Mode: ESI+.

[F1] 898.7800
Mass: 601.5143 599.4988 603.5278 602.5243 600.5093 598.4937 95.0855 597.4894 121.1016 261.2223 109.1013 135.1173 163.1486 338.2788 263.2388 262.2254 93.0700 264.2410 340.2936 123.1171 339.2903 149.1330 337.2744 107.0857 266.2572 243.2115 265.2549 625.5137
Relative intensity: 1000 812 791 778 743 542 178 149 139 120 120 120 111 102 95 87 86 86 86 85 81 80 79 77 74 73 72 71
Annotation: Composition C57H102NO6+; not identified further. The selected precursor is its M+2 isotope peak. tR 1620 s.

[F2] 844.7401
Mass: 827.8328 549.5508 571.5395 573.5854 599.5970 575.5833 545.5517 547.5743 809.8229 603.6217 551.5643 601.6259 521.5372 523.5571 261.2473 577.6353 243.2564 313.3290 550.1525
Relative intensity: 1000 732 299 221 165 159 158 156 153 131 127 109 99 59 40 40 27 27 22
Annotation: Best ion formula, uncertain: C53H98NO6+. tR 1620 s.

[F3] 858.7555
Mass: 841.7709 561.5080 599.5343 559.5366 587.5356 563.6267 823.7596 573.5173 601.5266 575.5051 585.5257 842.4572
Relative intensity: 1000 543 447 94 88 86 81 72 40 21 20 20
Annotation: Best ion formula, uncertain: C54H100NO6+. Some main peaks are unassigned, so the spectrum may be mixed. tR 1622 s.

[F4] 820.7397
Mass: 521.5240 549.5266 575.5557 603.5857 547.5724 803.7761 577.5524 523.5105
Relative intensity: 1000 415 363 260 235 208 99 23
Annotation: Best ion formula, uncertain: C51H98NO6+. tR 1628 s.

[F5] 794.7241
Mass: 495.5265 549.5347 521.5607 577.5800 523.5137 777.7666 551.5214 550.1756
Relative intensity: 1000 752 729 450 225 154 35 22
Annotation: Composition C49H96NO6+; not identified further. A better scan would help confirm this. tR 1628 s.

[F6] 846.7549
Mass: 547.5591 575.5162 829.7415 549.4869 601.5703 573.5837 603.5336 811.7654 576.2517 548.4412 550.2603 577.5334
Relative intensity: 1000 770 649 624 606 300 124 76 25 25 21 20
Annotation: Best ion formula, uncertain: C53H100NO6+. Some main peaks are unassigned, so the spectrum may be mixed. tR 1630 s.

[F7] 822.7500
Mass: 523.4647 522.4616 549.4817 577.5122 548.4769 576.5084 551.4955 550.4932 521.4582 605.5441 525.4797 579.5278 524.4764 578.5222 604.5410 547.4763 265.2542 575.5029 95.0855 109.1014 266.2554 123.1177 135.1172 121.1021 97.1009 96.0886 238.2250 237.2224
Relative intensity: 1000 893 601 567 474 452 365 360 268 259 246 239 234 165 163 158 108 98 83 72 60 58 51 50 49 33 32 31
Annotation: Best ion formula, uncertain: C51H98NO6+. The selected precursor is its M+2 isotope peak. tR 1631 s.

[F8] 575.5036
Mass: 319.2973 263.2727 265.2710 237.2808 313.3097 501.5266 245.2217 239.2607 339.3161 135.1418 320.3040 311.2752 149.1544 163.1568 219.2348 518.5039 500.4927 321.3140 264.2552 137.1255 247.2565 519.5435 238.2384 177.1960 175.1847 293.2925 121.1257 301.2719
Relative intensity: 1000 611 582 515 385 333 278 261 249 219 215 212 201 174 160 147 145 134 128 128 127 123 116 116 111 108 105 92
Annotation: Best ion formula, uncertain: C37H67O4+. tR 1633 s.

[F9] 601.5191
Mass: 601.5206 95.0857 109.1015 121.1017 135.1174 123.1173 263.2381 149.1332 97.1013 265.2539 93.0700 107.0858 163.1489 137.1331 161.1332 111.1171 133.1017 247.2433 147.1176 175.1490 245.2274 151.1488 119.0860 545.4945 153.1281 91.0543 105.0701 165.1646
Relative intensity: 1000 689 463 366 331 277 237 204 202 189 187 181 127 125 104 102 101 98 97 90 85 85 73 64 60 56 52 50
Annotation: Best ion formula, uncertain: C39H69O4+. tR 1636 s.
Peaks:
  91.0543 = C7H7+
  93.0700 = C7H9+
  95.0857 = C7H11+
  97.1013 = C7H13+
  105.0701 = C8H9+
  107.0858 = C8H11+
  109.1015 = C8H13+
  111.1171 = C8H15+
  119.0860 = C9H11+
  121.1017 = C9H13+
  123.1173 = C9H15+
  133.1017 = C10H13+
  135.1174 = C10H15+
  137.1331 = C10H17+
  147.1176 = C11H15+
  149.1332 = C11H17+
  151.1488 = C11H19+
  153.1281 = C10H17O+
  161.1332 = C12H17+
  163.1489 = C12H19+
  165.1646 = C12H21+
  175.1490 = C13H19+
  245.2274 = C18H29+
  247.2433 = C18H31+
  263.2381 = C18H31O+
  265.2539 = C18H33O+
  545.4945 = C36H65O3+ (C3H4O lost)
  601.5206 = precursor

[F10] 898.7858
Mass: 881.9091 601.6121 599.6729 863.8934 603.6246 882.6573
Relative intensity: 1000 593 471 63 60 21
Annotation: Composition C57H104NO6+; not identified further. A better scan would help confirm this. tR 1638 s.

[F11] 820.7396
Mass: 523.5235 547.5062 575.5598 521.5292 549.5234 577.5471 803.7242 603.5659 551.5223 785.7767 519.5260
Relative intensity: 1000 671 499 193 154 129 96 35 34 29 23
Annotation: Composition C51H98NO6+; not identified further. A better scan would help confirm this. tR 1638 s.

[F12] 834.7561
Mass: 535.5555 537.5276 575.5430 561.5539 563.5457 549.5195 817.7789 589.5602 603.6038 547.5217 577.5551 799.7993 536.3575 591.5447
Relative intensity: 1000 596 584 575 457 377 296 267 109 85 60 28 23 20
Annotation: Best ion formula, uncertain: C52H100NO6+. tR 1645 s.

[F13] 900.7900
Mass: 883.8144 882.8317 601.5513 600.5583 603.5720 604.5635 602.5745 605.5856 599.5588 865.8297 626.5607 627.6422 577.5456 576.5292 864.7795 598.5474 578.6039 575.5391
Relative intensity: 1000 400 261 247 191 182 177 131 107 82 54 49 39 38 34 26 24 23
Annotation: Best ion formula, uncertain: C57H104NO6+. The selected precursor is its M+2 isotope peak. tR 1646 s.

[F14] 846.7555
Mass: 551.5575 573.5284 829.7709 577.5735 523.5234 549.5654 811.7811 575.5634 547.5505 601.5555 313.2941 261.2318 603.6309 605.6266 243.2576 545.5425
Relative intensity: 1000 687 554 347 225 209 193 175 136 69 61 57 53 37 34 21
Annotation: Best ion formula, uncertain: C53H100NO6+. tR 1651 s.

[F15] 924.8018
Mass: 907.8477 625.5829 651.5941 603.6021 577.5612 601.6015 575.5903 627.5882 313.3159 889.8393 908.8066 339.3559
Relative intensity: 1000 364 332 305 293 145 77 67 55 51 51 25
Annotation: Best ion formula, uncertain: C59H106NO6+. tR 1653 s.

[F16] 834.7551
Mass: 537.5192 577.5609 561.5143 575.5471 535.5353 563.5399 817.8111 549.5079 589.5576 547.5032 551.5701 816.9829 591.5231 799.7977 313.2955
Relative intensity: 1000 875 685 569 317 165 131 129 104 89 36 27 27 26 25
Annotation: Composition C52H100NO6+; not identified further. A better scan would help confirm this. tR 1653 s.

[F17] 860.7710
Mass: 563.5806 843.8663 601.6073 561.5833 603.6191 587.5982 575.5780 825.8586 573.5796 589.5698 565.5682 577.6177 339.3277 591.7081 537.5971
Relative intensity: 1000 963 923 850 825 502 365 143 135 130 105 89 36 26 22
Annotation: Best ion formula, uncertain: C54H102NO6+. tR 1655 s.

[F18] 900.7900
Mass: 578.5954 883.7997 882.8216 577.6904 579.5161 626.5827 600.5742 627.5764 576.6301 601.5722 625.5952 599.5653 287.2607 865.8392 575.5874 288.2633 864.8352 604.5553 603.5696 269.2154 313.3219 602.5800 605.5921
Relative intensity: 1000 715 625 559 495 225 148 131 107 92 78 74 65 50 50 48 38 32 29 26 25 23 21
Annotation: Best ion formula, uncertain: C57H104NO6+. The selected precursor is its M+2 isotope peak. tR 1655 s.

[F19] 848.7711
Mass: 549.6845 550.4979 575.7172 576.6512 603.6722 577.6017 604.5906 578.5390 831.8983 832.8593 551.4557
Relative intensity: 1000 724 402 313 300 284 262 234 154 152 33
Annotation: Best ion formula, uncertain: C53H102NO6+. tR 1657 s.

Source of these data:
Source: Homo sapiens
Instrument: LTQ Velos ETD
Run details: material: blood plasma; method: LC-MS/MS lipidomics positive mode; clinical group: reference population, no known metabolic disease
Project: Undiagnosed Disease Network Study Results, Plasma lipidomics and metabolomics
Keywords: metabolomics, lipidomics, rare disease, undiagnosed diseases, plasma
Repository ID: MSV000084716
